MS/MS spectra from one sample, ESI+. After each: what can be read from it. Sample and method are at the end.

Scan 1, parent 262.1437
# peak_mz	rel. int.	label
70.0651	9	C4H8N+
72.0808	9	C4H10N+
74.0601	10	C3H8NO+
84.0808	14	C5H10N+
86.0964	16	C5H12N+
88.0393	54	C3H6NO2+
98.0601	7	C5H8NO+
109.0648	8	C7H9O+
120.0806	12	C8H10N+
125.0596	7	C7H9O2+
136.0757	15	C8H10NO+
144.1019	45	C7H14NO2+
157.0760	7
192.1018	8	C11H14NO2+ (C4H6O lost)
202.0777	49
202.1226	11	C13H16NO+ (C2H4O2 lost)
203.0809	16
216.1019	13	C13H14NO2+ (C2H6O lost)
216.1212	8
217.0971	8
218.1176	10	C13H16NO2+ (C2H4O lost)
230.1023	8
244.0241	8
244.0972	13
244.1169	15
244.1327	20	C15H18NO2+ (H2O lost)
245.0918	16
262.1437	1000	C15H20NO3+ (precursor)
Likely formula C15H19NO3 ([M+H]+, ion C15H20NO3+). RT 1.9 min.

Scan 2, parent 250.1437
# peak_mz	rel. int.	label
70.0651	8	C4H8N+
84.0444	8	C4H6NO+
86.0964	14	C5H12N+
95.0491	7	C6H7O+
98.0600	11	C5H8NO+
118.0499	12	C4H8NO3+
126.0550	14	C6H8NO2+
140.0707	16	C7H10NO2+
141.0544	8	C7H9O3+
162.0913	10	C10H12NO+ (C4H8O2 lost)
176.0706	7	C10H10NO2+ (C4H10O lost)
176.1070	14	C11H14NO+ (C3H6O2 lost)
188.1071	11	C12H14NO+ (C2H6O2 lost)
190.0863	12	C11H12NO2+ (C3H8O lost)
190.1227	18	C12H16NO+ (C2H4O2 lost)
200.0919	8
202.0777	30
204.0654	8
204.1019	17	C12H14NO2+ (C2H6O lost)
204.1384	13	C13H18NO+ (CH2O2 lost)
205.0972	9
206.1176	22	C12H16NO2+ (C2H4O lost)
232.0838	10
232.0969	59
232.1168	11
232.1333	43	C14H18NO2+ (H2O lost)
233.0919	11
250.1438	1000	C14H20NO3+ (precursor)
Composition C14H20NO3+; not identified further. RT 2.0 min.

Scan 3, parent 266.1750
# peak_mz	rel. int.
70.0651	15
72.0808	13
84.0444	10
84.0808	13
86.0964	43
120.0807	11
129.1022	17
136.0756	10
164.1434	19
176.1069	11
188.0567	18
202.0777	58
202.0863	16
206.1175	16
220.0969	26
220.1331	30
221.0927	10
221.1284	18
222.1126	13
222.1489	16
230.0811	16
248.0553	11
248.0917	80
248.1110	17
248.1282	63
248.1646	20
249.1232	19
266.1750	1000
Tentative composition C15H24NO3+. This scan alone may not settle the call. RT 2.0 min.

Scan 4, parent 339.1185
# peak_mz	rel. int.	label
84.0445	88	C4H6NO+
123.0805	76
191.0702	72	C11H11O3+
202.0777	198
232.0969	80	C13H14NO3+
233.0809	77	C13H13O4+
247.1077	94	C13H15N2O3+ (C2H4O4 lost)
248.0916	72	C13H14NO4+ (C2H5NO3 lost)
249.1228	78	C13H17N2O3+ (C2H2O4 lost)
275.0910	101
275.1021	142	C14H15N2O4+ (CH2O2 + H2O lost)
276.0868	130	C14H14NO5+ (CH5NO2 lost)
277.1177	83	C14H17N2O4+ (CH2O3 lost)
279.0971	122	C13H15N2O5+ (C2H4O2 lost)
293.1017	121
293.1128	299	C14H17N2O5+ (CH2O2 lost)
293.1492	89
294.0974	106	C14H16NO6+ (CH3NO lost)
295.1288	72	C14H19N2O5+ (CO2 lost)
303.0971	152	C15H15N2O5+ (2 H2O lost)
303.1335	99
304.0815	82	C15H14NO6+ (H2O + NH3 lost)
321.0965	115
321.1080	599	C15H17N2O6+ (H2O lost)
321.1442	294
322.0923	165	C15H16NO7+ (NH3 lost)
322.1279	73
339.1182	1000	C15H19N2O7+ (precursor)
Likely formula C15H18N2O7 ([M+H]+, ion C15H19N2O7+). RT 2.0 min.

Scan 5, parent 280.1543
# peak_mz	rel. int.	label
70.0651	23	C4H8N+
72.0808	21	C4H10N+
84.0444	23	C4H6NO+
86.0964	28	C5H12N+
120.0807	57	C8H10N+
126.0549	39	C6H8NO2+
134.0963	16	C9H12N+
138.0550	23	C7H8NO2+
192.1022	11	C11H14NO2+ (C4H8O2 lost)
202.0777	86
203.0804	12
204.0868	12
206.1288	20
216.1018	11	C13H14NO2+ (C2H8O2 lost)
220.1333	11	C13H18NO2+ (C2H4O2 lost)
234.1126	12	C13H16NO3+ (C2H6O lost)
234.1487	11	C14H20NO2+ (CH2O2 lost)
235.1076	13
242.0337	12
244.0972	10
260.0439	14
262.0712	15
262.1076	31
262.1187	15
262.1438	21	C15H20NO3+ (H2O lost)
263.1028	18
263.1390	22
280.1544	1000	C15H22NO4+ (precursor)
Tentative composition C15H22NO4+. RT 1.8 min.

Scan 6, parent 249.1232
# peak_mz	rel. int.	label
72.0807	28	C4H10N+
81.0699	10	C6H9+
86.0964	13	C5H12N+
95.0855	10	C7H11+
119.0854	11	C9H11+
126.0549	10	C6H8NO2+
135.0804	11	C9H11O+
137.0961	16
161.0960	20	C11H13O+ (C2H4N2O2 lost)
175.1118	10	C12H15O+ (CH2N2O2 lost)
181.0859	25	C10H13O3+ (C3H4N2 lost)
187.1229	24	C12H15N2+ (CH2O3 lost)
189.0910	13	C12H13O2+ (CH4N2O lost)
202.0777	81
203.0809	25
203.1066	17
203.1179	25	C12H15N2O+ (CH2O2 lost)
204.1020	13	C12H14NO2+ (CH3NO lost)
205.0970	16	C11H13N2O2+ (C2H4O lost)
205.1335	17	C12H17N2O+ (CO2 lost)
217.0901	14
221.1284	14	C12H17N2O2+ (CO lost)
231.0765	20
231.1128	92	C13H15N2O2+ (H2O lost)
231.1493	10
232.0967	17	C13H14NO3+ (NH3 lost)
232.1331	94
249.1234	1000	C13H17N2O3+ (precursor)
Tentative composition C13H17N2O3+. RT 1.9 min.

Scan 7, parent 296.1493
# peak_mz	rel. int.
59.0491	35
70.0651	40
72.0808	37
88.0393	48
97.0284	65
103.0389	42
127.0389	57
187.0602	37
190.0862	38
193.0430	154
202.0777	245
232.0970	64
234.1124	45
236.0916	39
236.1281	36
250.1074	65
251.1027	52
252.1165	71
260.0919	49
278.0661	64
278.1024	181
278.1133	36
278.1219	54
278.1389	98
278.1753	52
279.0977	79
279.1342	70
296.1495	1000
Composition C15H22NO5+; not identified further. This scan alone may not settle the call. RT 2.0 min.

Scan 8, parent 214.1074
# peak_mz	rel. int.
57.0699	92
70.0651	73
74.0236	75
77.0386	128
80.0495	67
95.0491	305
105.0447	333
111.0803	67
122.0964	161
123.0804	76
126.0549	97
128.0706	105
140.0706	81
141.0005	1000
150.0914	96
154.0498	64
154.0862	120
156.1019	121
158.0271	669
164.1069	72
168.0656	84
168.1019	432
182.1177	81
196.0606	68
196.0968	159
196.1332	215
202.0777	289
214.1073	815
Composition C10H16NO4+; not identified further. RT 1.9 min.

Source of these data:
Instrument: Orbitrap Exploris 120
Preparation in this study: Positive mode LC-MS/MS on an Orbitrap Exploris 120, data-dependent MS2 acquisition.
Study design: Interlaboratory LC-MS comparison of marine dissolved organic matter and algal extracts. Samples include an algal extract, a marine DOM sample, and mixtures of the two at different ratios, measured in triplicate with blanks and QC.
Material: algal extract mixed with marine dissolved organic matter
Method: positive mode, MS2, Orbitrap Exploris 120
Data set: DOM Interlab LCMS Study - Lab 19
